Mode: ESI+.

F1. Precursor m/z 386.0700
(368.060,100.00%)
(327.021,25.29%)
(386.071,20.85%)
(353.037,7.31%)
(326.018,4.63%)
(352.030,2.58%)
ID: Candidate ion formulas, none certain: C21H18Cl2NO2+ (score 0.51, explains 87%). If right, neutral C21H17Cl2NO2, [M+H]+. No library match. tR 5.0 min.

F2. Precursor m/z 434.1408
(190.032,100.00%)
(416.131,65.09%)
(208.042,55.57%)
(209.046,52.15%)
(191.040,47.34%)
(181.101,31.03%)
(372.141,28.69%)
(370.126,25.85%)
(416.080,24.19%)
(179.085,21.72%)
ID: Losses from the precursor: CH2O2 + H2O to 370.126. Candidate ion formulas, none certain: C17H28N3O6S2+ (score 0.34, explains 91%). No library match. tR 5.0 min.

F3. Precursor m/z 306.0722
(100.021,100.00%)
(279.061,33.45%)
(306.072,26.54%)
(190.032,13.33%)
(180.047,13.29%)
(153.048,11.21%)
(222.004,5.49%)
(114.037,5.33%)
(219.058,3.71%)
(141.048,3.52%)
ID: Likely formula C14H15N3OS2 ([M+H]+, ion C14H16N3OS2+). Estimated probability 0.74. tR 5.0 min.
Possible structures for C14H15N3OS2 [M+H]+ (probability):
- CN1C(C#N)CSC1C1CSC(c2ccccc2O)=N1 (in silico), p=0.16
- not listed, p=0.84
Annotated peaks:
- 100.021 C4H6NS+
- 114.037 C5H8NS+ loss of C9H8N2OS
- 153.048 C7H9N2S+ loss of C7H7NOS
- 180.047 C9H10NOS+ loss of C5H6N2S
- 190.032 C10H8NOS+ loss of C4H8N2S
- 222.004 C10H8NOS2+ loss of C4H8N2
- 279.061 C13H15N2OS2+ loss of HCN
- 306.072 C14H16N3OS2+ (precursor)

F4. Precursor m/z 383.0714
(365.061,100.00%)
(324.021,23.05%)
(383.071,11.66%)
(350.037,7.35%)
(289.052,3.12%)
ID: Tentative composition C22H16NaO3S+. Another ion of the same compound would help confirm this. Estimated probability 0.63. tR 5.1 min.
Annotated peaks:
- 365.061 C22H14NaO2S+ loss of H2O
- 383.071 C22H16NaO3S+ (precursor)

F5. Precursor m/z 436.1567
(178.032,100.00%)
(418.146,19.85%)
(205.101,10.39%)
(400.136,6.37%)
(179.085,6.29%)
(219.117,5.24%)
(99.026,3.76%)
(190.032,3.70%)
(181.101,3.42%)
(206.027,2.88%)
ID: Tentative composition C25H26NO4S+. A better scan would help confirm this. Estimated probability 0.56. tR 5.1 min.
Annotated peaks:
- 178.032 C9H8NOS+
- 179.085 C14H11+
- 205.101 C16H13+
- 219.117 C17H15+
- 400.136 C25H22NO2S+ loss of 2 H2O
- 418.146 C25H24NO3S+ loss of H2O

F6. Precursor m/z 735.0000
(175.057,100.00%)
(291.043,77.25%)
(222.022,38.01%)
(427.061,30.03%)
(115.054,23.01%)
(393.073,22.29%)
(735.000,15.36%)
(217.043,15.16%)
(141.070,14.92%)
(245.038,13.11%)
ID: By mass alone: 141.070 C11H9+, 115.054 C9H7+. No confident formula. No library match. tR 5.1 min.

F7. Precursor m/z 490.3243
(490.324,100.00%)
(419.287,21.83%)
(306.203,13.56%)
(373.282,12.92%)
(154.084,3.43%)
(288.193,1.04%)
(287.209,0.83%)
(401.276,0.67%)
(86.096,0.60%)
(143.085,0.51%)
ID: Likely formula C25H45N3O5 ([M+Na]+, ion C25H45N3NaO5+). Estimated probability 0.78. tR 5.1 min.
Annotated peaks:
- 154.084 C6H13NNaO2+
- 288.193 C16H27NNaO2+
- 373.282 C21H38N2NaO2+ loss of C4H7NO3
- 419.287 C22H40N2NaO4+ loss of C3H5NO
- 490.324 C25H45N3NaO5+ (precursor)

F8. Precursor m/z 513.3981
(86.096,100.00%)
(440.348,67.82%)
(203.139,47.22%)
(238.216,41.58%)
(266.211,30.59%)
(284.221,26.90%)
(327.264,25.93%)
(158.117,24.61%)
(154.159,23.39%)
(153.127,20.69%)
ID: By mass alone: 158.117 C8H16NO2+, 154.159 C10H20N+, 153.127 C10H17O+, 86.096 C5H12N+. No confident formula. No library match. tR 5.1 min.

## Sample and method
Sample origin: Pseudomonas
Instrument: Q Exactive
Sample metadata: fraction: 16
Project: Fractions Pseudomonas
